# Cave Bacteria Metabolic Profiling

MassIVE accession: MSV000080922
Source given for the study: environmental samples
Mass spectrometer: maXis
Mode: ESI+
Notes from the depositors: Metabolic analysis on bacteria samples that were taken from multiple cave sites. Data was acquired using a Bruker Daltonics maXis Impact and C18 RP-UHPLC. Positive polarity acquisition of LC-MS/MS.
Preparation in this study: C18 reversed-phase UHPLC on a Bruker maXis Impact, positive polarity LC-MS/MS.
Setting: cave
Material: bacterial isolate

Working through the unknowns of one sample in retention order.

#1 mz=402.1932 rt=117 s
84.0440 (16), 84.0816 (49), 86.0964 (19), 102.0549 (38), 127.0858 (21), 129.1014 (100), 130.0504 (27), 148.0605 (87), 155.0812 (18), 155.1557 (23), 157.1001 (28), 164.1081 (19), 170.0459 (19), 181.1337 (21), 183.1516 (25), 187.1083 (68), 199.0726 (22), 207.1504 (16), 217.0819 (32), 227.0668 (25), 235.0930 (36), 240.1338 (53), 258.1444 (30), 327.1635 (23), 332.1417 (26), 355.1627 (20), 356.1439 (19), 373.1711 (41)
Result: Mass differences fit C2H5NO2 to 327.1635. Low-mass fragments fit 155.1557 C9H19N2+, 102.0549 C4H8NO2+, 86.0964 C5H12N+, 84.0816 C5H10N+. Commonly read as 86.0964 (leucine or isoleucine immonium), 84.0816 (lysine or pipecolate immonium), though other structures fit. No confident formula. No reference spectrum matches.

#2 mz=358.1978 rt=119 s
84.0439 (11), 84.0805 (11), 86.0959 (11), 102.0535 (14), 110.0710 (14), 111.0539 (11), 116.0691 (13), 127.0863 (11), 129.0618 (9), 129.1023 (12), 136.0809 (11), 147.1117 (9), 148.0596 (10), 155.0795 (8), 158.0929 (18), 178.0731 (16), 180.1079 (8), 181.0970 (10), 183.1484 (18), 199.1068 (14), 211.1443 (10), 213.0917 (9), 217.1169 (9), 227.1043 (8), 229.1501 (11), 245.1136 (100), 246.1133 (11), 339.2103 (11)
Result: C16H28N3O6+; most likely C16H27N3O6 as [M+H]+. No structure assigned. A better scan would help confirm this. Confidence 0.87.

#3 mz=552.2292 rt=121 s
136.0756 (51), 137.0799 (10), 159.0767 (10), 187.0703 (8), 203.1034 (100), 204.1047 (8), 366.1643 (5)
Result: Tentatively CC(NC(=O)C(N)CC(=O)O)C(=O)NC(Cc1ccc(O)cc1)C(=O)N1CCCC1C(=O)NC(CO)C(=O)O or a related isomer (C24H33N5O10, [M+H]+). Class: Polypeptides. Confidence 0.53.
Possible structures for C24H33N5O10 [M+H]+ (probability): CC(NC(=O)C(N)CC(=O)O)C(=O)NC(Cc1ccc(O)cc1)C(=O)N1CCCC1C(=O)NC(CO)C(=O)O 0.53; other 0.47

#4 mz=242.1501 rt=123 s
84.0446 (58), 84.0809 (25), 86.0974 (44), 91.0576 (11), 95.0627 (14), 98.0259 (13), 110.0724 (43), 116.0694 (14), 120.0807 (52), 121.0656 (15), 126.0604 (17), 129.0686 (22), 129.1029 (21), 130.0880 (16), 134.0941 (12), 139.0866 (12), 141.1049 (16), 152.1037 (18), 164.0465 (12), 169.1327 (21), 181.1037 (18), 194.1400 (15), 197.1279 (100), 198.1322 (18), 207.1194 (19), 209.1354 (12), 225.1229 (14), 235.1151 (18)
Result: Mass differences fit NH3 to 225.1229, CH3NO to 197.1279. C11H20N3O3+; most likely C11H19N3O3 as [M+H]+. No structure assigned. Class: Carboxylic acids and derivatives. A better scan would help confirm this. Confidence 0.91.
Possible structures for C11H19N3O3 [M+H]+ (probability): CC(C)CC1NC(=O)C(CCC(N)=O)NC1=O 0.46; 3-(5-butan-2-yl-3,6-dioxopiperazin-2-yl)propanamide, CCC(C)C1NC(=O)C(CCC(N)=O)NC1=O (in silico) 0.04; other 0.50

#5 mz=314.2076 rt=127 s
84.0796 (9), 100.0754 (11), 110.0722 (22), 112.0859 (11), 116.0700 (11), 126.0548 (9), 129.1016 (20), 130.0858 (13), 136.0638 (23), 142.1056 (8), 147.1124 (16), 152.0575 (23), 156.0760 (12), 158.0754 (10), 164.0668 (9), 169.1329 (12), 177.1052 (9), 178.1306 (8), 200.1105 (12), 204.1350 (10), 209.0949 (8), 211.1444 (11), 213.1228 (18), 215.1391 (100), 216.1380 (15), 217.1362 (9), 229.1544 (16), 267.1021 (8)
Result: C15H28N3O4+; most likely C15H27N3O4 as [M+H]+. No structure assigned. A better scan would help confirm this. Confidence 0.85.

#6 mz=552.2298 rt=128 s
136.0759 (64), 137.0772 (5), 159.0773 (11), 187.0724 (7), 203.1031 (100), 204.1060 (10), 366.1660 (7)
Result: Tentatively CC(NC(=O)C(N)CC(=O)O)C(=O)NC(Cc1ccc(O)cc1)C(=O)N1CCCC1C(=O)NC(CO)C(=O)O or a related isomer (C24H33N5O10, [M+H]+). Class: Polypeptides. Confidence 0.55.
Possible structures for C24H33N5O10 [M+H]+ (probability): CC(NC(=O)C(N)CC(=O)O)C(=O)NC(Cc1ccc(O)cc1)C(=O)N1CCCC1C(=O)NC(CO)C(=O)O 0.55; other 0.45

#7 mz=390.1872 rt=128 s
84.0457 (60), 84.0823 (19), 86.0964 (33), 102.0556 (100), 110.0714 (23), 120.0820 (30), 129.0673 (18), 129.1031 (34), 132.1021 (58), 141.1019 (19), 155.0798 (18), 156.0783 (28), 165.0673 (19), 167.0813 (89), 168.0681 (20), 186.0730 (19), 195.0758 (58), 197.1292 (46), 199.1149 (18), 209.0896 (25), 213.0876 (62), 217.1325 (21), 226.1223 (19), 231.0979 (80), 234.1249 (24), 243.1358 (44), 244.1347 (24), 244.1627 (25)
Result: Main product ions: 231.0979 C9H15N2O5+, 213.0876 C9H13N2O4+, 167.0813 C8H11N2O2+, 132.1021 C6H14NO2+, 102.0556 C4H8NO2+, 84.0457 C4H6NO+. Tentatively Glu-Glu-Ile, CCC(C)C(NC(=O)C(CCC(=O)O)NC(=O)C(N)CCC(=O)O)C(=O)O or a related isomer (C16H27N3O8, [M+H]+). Confidence 0.51.
Possible structures for C16H27N3O8 [M+H]+ (probability): Glu-Glu-Leu, CC(C)CC(NC(=O)C(CCC(=O)O)NC(=O)C(N)CCC(=O)O)C(=O)O 0.30; Glu-Glu-Ile, CCC(C)C(NC(=O)C(CCC(=O)O)NC(=O)C(N)CCC(=O)O)C(=O)O 0.08; other 0.62

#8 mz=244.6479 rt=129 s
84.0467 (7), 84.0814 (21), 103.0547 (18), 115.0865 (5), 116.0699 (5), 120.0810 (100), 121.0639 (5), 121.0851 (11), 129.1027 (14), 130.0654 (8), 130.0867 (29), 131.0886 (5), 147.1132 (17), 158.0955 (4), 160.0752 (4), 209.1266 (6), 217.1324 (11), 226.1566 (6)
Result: No confident formula. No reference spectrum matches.

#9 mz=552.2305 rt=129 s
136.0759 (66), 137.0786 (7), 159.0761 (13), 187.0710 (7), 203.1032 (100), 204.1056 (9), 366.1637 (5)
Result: Tentatively CC(NC(=O)C(N)CC(=O)O)C(=O)NC(Cc1ccc(O)cc1)C(=O)N1CCCC1C(=O)NC(CO)C(=O)O or a related isomer (C24H33N5O10, [M+H]+). Class: Polypeptides. Confidence 0.55.
Possible structures for C24H33N5O10 [M+H]+ (probability): CC(NC(=O)C(N)CC(=O)O)C(=O)NC(Cc1ccc(O)cc1)C(=O)N1CCCC1C(=O)NC(CO)C(=O)O 0.55; other 0.45

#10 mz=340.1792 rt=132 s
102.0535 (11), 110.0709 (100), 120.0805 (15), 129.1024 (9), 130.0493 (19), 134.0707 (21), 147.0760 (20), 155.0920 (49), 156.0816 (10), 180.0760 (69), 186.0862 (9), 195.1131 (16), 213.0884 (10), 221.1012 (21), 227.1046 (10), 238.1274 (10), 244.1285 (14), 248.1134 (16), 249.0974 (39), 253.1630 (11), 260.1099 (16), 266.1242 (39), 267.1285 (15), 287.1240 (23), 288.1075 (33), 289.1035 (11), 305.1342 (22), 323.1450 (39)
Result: Likely metal adduct ion. Confidence 0.62.

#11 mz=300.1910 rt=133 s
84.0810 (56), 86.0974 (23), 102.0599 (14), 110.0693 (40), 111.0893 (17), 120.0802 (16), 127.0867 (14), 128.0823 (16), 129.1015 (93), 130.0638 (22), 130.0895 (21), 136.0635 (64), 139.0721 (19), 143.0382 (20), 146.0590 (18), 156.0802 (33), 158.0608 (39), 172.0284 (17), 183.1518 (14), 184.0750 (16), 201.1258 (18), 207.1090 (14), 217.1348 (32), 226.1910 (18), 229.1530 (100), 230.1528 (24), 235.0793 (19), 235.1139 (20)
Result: Mass differences fit C2H2O3 to 226.1910. Ion formula probably C14H26N3O4+. A better scan would help confirm this. Confidence 0.62.
Possible structures for C14H25N3O4 [M+H]+ (probability): Ala-Pro-Ile, CCC(C)C(NC(=O)C1CCCN1C(=O)C(C)N)C(=O)O 0.11; Ala-Pro-Leu, CC(C)CC(NC(=O)C1CCCN1C(=O)C(C)N)C(=O)O 0.04; other 0.85

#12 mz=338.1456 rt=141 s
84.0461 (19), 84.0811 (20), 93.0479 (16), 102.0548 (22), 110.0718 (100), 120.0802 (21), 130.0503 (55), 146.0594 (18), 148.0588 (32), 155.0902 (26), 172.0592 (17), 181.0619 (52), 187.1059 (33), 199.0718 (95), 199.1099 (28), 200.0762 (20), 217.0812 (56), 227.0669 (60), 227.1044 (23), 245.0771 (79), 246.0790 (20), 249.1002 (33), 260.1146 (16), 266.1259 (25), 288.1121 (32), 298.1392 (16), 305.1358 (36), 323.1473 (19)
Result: Low-mass fragments fit 102.0548 C4H8NO2+, 84.0811 C5H10N+, 84.0461 C4H6NO+. Commonly read as 84.0811 (lysine or pipecolate immonium), 84.0461 (glutamate or glutamine fragment), though other structures fit. No confident formula. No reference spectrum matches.

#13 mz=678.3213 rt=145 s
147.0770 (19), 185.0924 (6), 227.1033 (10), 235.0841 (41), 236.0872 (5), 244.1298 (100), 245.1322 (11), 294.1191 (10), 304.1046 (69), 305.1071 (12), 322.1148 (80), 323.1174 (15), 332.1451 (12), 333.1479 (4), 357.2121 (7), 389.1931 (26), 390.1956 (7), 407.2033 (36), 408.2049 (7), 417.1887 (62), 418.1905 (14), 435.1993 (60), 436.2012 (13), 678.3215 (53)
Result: Ion formula probably C29H44N9O10+. Confidence 0.61.

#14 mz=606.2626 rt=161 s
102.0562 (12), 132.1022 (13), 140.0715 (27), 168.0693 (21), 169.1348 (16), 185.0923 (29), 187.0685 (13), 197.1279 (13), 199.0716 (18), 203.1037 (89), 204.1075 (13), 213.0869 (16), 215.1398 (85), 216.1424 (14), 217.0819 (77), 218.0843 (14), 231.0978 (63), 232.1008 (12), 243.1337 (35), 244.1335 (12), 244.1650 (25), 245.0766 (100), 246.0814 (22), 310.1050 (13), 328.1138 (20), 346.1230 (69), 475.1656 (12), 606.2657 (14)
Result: Assigned ions: 245.0766 C9H13N2O6+, 217.0819 C8H13N2O5+, 215.1398 C10H19N2O3+, 203.1037 C8H15N2O4+. C24H40N5O13+; most likely C24H39N5O13 as [M+H]+. No structure assigned. Confidence 0.77.

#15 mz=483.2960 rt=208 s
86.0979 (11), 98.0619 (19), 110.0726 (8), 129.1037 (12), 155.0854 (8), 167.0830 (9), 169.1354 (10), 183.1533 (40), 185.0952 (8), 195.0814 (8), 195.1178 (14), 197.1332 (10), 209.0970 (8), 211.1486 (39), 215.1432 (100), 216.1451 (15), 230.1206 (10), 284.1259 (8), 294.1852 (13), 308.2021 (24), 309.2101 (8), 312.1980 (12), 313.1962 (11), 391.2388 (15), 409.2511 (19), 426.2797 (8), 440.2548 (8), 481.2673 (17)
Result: Low-mass fragments fit 169.1354 C9H17N2O+, 98.0619 C5H8NO+, 86.0979 C5H12N+. No confident formula. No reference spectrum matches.

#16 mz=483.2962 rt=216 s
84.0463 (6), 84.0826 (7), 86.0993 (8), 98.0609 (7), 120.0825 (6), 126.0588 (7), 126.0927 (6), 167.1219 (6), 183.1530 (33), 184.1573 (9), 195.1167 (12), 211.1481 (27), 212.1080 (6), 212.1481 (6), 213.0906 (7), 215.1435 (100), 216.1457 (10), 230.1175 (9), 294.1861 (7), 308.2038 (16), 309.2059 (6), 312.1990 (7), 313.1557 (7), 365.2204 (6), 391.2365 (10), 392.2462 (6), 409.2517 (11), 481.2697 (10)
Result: Low-mass fragments fit 84.0826 C5H10N+, 84.0463 C4H6NO+. No confident formula. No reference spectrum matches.

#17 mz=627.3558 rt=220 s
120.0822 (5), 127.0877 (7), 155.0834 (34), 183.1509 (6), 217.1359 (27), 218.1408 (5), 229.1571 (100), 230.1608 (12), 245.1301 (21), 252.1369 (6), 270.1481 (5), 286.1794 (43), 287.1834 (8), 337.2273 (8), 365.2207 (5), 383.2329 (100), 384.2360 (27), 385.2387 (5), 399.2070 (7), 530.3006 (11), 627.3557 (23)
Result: C32H47N6O7+; most likely C32H46N6O7 as [M+H]+. No structure assigned. Class: Polypeptides. A better scan would help confirm this. Confidence 0.88.
Possible structures for C32H46N6O7 [M+H]+ (probability): Isoleucine, L-prolyl-phenylalanyl-prolylglycyl-prolyl-, CCC(C)C(NC(=O)C1CCCN1C(=O)CNC(=O)C1CCCN1C(=O)C(Cc1ccccc1)NC(=O)C1CCCN1)C(=O)O 0.16; CC(C)CC(NC(=O)C1CCCN1C(=O)CNC(=O)C1CCCN1C(=O)C(N)Cc1ccccc1)C(=O)N1CCCC1C(=O)O (in silico) 0.04; other 0.80

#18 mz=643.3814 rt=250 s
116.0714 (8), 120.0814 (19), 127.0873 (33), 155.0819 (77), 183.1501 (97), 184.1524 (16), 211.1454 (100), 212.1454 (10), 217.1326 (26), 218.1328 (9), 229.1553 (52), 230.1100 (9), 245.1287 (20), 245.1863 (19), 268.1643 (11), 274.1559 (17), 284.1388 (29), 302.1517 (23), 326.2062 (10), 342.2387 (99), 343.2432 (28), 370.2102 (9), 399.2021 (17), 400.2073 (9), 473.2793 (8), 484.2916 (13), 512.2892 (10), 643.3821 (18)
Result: Main product ions: 211.1454 C11H19N2O2+, 183.1501 C10H19N2O+, 155.0819 C7H11N2O2+. Tentatively CCC(C)C(NC(=O)C1CCCN1C(=O)C(Cc1ccccc1)NC(=O)C1CCCN1C(=O)CN)C(=O)NC(CC(C)C)C(=O)O or a related isomer (C33H50N6O7, [M+H]+). Class: Polypeptides. Confidence 0.51.
Possible structures for C33H50N6O7 [M+H]+ (probability): CCC(C)C(NC(=O)C(NC(=O)C1CCCN1C(=O)C(Cc1ccccc1)NC(=O)C1CCCN1C(=O)CN)C(C)CC)C(=O)O 0.09; CCC(C)C(NC(=O)C1CCCN1C(=O)C(Cc1ccccc1)NC(=O)C1CCCN1C(=O)CN)C(=O)NC(CC(C)C)C(=O)O 0.03; other 0.88

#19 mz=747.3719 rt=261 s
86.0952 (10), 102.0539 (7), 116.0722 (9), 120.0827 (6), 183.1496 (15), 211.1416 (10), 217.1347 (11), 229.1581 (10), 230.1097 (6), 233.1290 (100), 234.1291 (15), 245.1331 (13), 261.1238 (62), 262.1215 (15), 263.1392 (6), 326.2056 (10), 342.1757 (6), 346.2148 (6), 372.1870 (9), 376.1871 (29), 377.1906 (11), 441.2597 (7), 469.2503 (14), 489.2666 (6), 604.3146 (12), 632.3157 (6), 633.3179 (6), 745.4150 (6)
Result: C39H51N6O9+; most likely C39H50N6O9 as [M+H]+. No structure assigned. Class: Polypeptides. A better scan would help confirm this. Confidence 0.89.
